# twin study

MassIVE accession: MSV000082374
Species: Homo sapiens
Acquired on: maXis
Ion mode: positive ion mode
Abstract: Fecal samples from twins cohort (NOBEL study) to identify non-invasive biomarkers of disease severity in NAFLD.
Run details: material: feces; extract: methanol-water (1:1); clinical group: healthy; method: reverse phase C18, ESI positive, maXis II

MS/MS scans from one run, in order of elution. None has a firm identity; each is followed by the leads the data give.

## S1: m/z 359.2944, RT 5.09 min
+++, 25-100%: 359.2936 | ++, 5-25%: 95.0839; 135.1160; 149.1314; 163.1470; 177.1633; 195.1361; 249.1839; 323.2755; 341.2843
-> Tentatively Lithocholic acid, CC(CCC(=O)O)C1CCC2C3CCC4CC(O)CCC4(C)C3CCC12C (C24H40O3, [M+H-H2O]+).

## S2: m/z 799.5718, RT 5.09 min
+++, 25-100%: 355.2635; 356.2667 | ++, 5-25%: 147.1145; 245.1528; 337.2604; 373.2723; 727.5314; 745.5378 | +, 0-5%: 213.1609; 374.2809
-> Ion formula probably C48H79O9+. A better scan would help confirm this.

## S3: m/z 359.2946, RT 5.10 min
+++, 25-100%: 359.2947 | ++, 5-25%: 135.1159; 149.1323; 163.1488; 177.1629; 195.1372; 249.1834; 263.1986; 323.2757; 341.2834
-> Tentatively Lithocholic acid, CC(CCC(=O)O)C1CCC2C3CCC4CC(O)CCC4(C)C3CCC12C (C24H40O3, [M+H-H2O]+).
Peak assignments: 135.1159 C10H15+; 149.1323 C11H17+; 177.1629 C13H21+ loss of C11H18O2; 195.1372 C12H19O2+ loss of C12H20; 249.1834 C16H25O2+ loss of C8H14; 263.1986 C17H27O2+ loss of C7H12; 341.2834 C24H37O+ loss of H2O; 359.2947 C24H39O2+ (precursor)
Candidates for C24H40O3 [M+H-H2O]+, with the chance of each: Lithocholic acid, CC(CCC(=O)O)C1CCC2C3CCC4CC(O)CCC4(C)C3CCC12C 0.52; CC(CCC(=O)O)C1CCC2C3CCC4(O)CCCCC4(C)C3CCC12C 0.04; CC(CCC(=O)O)C1CCC2C3CCC4CCCC(O)C4(C)C3CCC12C 0.04; not listed 0.40

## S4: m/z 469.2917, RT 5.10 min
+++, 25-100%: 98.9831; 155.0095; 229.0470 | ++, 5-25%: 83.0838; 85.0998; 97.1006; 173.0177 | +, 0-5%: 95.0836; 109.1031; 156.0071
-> Likely the lipid LPG O-16:1 (C22H45O8P, [M+H]+).
Peak assignments: 97.1006 C7H13+; 98.9831 H4O4P+; 155.0095 C3H8O5P+; 229.0470 C6H14O7P+

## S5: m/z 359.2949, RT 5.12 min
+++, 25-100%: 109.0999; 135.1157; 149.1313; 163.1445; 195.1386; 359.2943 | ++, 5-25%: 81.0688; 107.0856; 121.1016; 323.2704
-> Ion C24H39O2+, likely [M+H]+ of C24H38O2; structure open. A better scan would help confirm this.
Peak assignments: 81.0688 C6H9+; 107.0856 C8H11+; 109.0999 C8H13+; 121.1016 C9H13+; 135.1157 C10H15+; 149.1313 C11H17+; 359.2943 C24H39O2+ (precursor)
Candidates for C24H38O2 [M+H]+, with the chance of each: CC(CCC(=O)O)C1CCC2C3C=CC4CCCCC4(C)C3CCC12C 0.17; CC1CCC2(C)C(=CCC3C2CCC2(C)C(C(C)CC(=O)O)CCC32)C1 0.03; not listed 0.80

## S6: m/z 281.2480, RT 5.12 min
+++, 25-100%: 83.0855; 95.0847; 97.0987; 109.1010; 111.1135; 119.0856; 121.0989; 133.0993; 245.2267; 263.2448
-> The ion is C18H33O2+. Much of the strong signal is not assigned to this ion.

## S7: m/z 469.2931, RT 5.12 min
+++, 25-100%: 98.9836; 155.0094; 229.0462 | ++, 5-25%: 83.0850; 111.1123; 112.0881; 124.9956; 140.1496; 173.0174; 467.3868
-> Likely the lipid LPG O-16:1 (C22H45O8P, [M+H]+).
Peak assignments: 83.0850 C6H11+; 98.9836 H4O4P+; 155.0094 C3H8O5P+; 229.0462 C6H14O7P+

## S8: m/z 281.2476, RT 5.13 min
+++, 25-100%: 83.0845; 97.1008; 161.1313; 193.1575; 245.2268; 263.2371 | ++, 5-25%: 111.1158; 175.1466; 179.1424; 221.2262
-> Ion C18H33O2+, likely [M+H]+ of C18H32O2; structure open.
Peak assignments: 83.0845 C6H11+ loss of C12H22O2; 97.1008 C7H13+ loss of C11H20O2; 111.1158 C8H15+ loss of C10H18O2; 179.1424 C12H19O+ loss of C6H14O; 193.1575 C13H21O+ loss of C5H12O; 221.2262 C16H29+ loss of C2H4O2; 263.2371 C18H31O+ loss of H2O

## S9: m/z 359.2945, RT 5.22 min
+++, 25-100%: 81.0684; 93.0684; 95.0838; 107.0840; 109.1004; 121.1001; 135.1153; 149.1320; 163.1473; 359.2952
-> Tentatively Lithocholic acid, CC(CCC(=O)O)C1CCC2C3CCC4CC(O)CCC4(C)C3CCC12C (C24H40O3, [M+H-H2O]+).
Peak assignments: 109.1004 C8H13+; 121.1001 C9H13+; 149.1320 C11H17+; 163.1473 C12H19+ loss of C12H20O2; 359.2952 C24H39O2+ (precursor)
Candidates for C24H40O3 [M+H-H2O]+, with the chance of each: Lithocholic acid, CC(CCC(=O)O)C1CCC2C3CCC4CC(O)CCC4(C)C3CCC12C 0.59; CC(CCC(=O)O)C1CCC2C3CCC4CCCC(O)C4(C)C3CCC12C 0.04; 7alpha-Hydroxy-5beta-cholan-24-oic Acid, CC(CCC(=O)O)C1CCC2C3C(O)CC4CCCCC4(C)C3CCC12C 0.03; not listed 0.34

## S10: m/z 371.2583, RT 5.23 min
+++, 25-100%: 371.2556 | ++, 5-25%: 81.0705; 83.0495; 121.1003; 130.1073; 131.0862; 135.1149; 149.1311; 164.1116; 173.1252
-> Ion formula probably C24H35O3+.

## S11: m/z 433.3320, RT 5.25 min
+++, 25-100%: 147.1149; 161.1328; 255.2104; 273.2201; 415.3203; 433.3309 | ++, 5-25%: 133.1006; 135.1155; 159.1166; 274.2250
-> [M+H]+ of C27H44O4; a weak lead is Barbourgenin, CC1C2C(CC3C4CCC5CC(O)CCC5(C)C4CCC32C)OC12CCC(CO)CO2 or something close to it.
Peak assignments: 133.1006 C10H13+; 135.1155 C10H15+; 159.1166 C12H15+; 161.1328 C12H17+; 255.2104 C19H27+ loss of C8H18O4; 273.2201 C19H29O+ loss of C8H16O3; 415.3203 C27H43O3+ loss of H2O; 433.3309 C27H45O4+ (precursor)

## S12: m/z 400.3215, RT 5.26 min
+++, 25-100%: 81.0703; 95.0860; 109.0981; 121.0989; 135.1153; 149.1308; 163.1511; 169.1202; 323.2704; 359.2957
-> The ion is C26H42NO2+. A better scan would help confirm this. Much of the strong signal is not assigned to this ion.

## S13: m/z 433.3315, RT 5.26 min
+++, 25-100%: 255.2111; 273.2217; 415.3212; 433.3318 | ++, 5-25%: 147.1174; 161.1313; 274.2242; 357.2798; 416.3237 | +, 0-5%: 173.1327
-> The ion is C27H45O4+. A better scan would help confirm this.

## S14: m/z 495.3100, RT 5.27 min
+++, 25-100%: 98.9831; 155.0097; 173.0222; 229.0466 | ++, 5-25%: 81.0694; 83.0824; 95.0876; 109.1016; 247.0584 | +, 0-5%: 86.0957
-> Ion C24H48O8P+, likely [M+H]+ of C24H47O8P; structure open.
Peak assignments: 81.0694 C6H9+; 98.9831 H4O4P+; 109.1016 C8H13+; 155.0097 C3H8O5P+; 229.0466 C6H14O7P+

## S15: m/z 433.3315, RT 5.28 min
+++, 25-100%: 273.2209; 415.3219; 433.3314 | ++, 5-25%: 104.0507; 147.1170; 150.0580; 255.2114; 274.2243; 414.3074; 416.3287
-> Ion C27H45O4+, likely [M+H]+ of C27H44O4; structure open.

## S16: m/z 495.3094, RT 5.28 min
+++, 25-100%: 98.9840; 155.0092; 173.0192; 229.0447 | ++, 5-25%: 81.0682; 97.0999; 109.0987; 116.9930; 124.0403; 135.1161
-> Ion formula probably C24H48O8P+.
Peak assignments: 97.0999 C7H13+; 98.9840 H4O4P+; 135.1161 C10H15+; 155.0092 C3H8O5P+

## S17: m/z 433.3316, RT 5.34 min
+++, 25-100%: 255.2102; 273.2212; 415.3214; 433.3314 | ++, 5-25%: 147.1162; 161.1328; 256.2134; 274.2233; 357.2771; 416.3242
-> [M+H]+ of C27H44O4; a weak lead is Barbourgenin, CC1C2C(CC3C4CCC5CC(O)CCC5(C)C4CCC32C)OC12CCC(CO)CO2 or something close to it.
Peak assignments: 147.1162 C11H15+; 161.1328 C12H17+; 255.2102 C19H27+ loss of C8H18O4; 273.2212 C19H29O+ loss of C8H16O3; 357.2771 C24H37O2+ loss of C3H8O2; 433.3314 C27H45O4+ (precursor)

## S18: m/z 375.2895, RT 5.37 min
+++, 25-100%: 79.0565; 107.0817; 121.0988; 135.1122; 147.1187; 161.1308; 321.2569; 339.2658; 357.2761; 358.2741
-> The ion is C24H39O3+. Much of the strong signal is not assigned to this ion.

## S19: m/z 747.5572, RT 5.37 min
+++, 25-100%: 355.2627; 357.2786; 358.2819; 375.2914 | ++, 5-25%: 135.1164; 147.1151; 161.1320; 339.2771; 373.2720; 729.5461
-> Ion C48H75O6+, likely [M+H-2H2O]+ of C48H78O8; structure open.
Peak assignments: 135.1164 C10H15+; 161.1320 C12H17+; 355.2627 C24H35O2+; 357.2786 C24H37O2+; 373.2720 C24H37O3+

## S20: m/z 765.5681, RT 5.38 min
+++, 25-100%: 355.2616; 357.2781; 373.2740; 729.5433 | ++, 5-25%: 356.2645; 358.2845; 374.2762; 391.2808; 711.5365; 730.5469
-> Ion formula probably C48H77O7+.
Peak assignments: 355.2616 C24H35O2+; 357.2781 C24H37O2+; 373.2740 C24H37O3+; 729.5433 C48H73O5+ loss of 2 H2O
Candidates, with the chance of each: CC(CCC(=O)O)C1CCC2C3C(O)CC4CC(OC(=O)CCC(C)C5CCC6C7C(O)CC8CC(O)CCC8(C)C7CC(O)C56C)CCC4(C)C3CCC12C as [M+H-H2O]+ 0.27; CC(CCC(=O)O)C1CCC2C3C(O)CC4CC(O)(C56CC(O)CCC5(C)C5CCC7(C)C(C(C)CCC(=O)O)CCC7C5C(O)C6)CCC4(C)C3CCC12C as [M+H-H2O]+ 0.04; CC(CCC(=O)OC1CCC2(C)C(C1)CC(O)C1C2CC(O)C2(C)C(C(C)CCC(=O)O)CCC12)C1CCC2C3C(O)CC4CC(O)CCC4(C)C3CCC12C as [M+H-H2O]+ 0.04; CC(CCC(=O)OC1CCC2(C)C(C1)CC(O)C1C2CCC2(C)C(C(C)CCC(=O)O)CCC12)C1CCC2C3C(O)CC4CC(=O)CCC4(C)C3CCC12C as [M+H]+ (in silico) 0.04; not listed 0.61

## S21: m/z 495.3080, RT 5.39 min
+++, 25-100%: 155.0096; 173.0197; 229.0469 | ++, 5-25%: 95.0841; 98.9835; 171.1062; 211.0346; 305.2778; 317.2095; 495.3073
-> Tentatively the lipid LPG O-18:2 (C24H47O8P, [M+H]+).
Peak assignments: 98.9835 H4O4P+; 155.0096 C3H8O5P+; 173.0197 C3H10O6P+; 229.0469 C6H14O7P+

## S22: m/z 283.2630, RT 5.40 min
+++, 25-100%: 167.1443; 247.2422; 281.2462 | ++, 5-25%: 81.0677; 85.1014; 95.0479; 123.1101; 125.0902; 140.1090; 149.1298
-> The ion is C18H35O2+.

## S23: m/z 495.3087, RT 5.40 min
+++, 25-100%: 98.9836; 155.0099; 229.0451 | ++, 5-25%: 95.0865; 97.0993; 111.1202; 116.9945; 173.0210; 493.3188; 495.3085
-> Ion formula probably C24H48O8P+.
Peak assignments: 98.9836 H4O4P+; 155.0099 C3H8O5P+; 173.0210 C3H10O6P+; 495.3085 C24H48O8P+ (precursor)

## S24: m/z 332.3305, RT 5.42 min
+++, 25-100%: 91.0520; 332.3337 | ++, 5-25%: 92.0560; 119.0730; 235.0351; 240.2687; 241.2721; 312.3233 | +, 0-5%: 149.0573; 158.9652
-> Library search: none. No formula scored well. Neutral losses: HF to 312.3233.

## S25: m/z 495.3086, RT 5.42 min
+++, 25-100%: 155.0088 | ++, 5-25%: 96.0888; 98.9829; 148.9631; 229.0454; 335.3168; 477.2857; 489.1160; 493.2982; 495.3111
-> Ion formula probably C24H48O8P+. A better scan would help confirm this. Much of the strong signal is not assigned to this ion.

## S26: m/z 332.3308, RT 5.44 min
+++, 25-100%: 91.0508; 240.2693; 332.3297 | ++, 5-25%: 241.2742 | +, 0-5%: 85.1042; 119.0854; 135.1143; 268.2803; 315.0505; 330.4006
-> The ion is C23H42N+. A better scan would help confirm this.

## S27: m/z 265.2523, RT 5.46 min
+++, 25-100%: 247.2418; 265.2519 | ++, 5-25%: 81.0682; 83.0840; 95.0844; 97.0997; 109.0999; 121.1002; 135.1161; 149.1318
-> The ion is C18H33O+.
Peak assignments: 95.0844 C7H11+ loss of C11H22O; 109.0999 C8H13+ loss of C10H20O; 121.1002 C9H13+ loss of C9H20O; 135.1161 C10H15+ loss of C8H18O; 149.1318 C11H17+ loss of C7H16O; 247.2418 C18H31+ loss of H2O; 265.2519 C18H33O+ (precursor)

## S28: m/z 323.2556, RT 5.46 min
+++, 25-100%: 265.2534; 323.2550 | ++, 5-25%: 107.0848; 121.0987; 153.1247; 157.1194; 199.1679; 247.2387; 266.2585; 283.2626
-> Ion formula probably C18H36NaO3+.
Peak assignments: 107.0848 C8H11+; 153.1247 C8H18NaO+ loss of C10H18O2; 199.1679 C12H23O2+ loss of C6H13NaO; 283.2626 C18H35O2+ loss of HNaO; 323.2550 C18H36NaO3+ (precursor)

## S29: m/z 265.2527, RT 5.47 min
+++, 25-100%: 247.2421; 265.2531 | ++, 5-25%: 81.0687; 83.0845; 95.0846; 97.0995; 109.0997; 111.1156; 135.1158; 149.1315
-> The ion is C18H33O+. A better scan would help confirm this.
Peak assignments: 81.0687 C6H9+ loss of C12H24O; 83.0845 C6H11+ loss of C12H22O; 95.0846 C7H11+ loss of C11H22O; 111.1156 C8H15+ loss of C10H18O; 135.1158 C10H15+ loss of C8H18O; 149.1315 C11H17+ loss of C7H16O; 247.2421 C18H31+ loss of H2O; 265.2531 C18H33O+ (precursor)

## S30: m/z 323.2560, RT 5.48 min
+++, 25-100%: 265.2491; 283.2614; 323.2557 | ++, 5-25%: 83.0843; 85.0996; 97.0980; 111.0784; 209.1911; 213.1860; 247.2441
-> Ion formula probably C20H35O3+. A better scan would help confirm this.
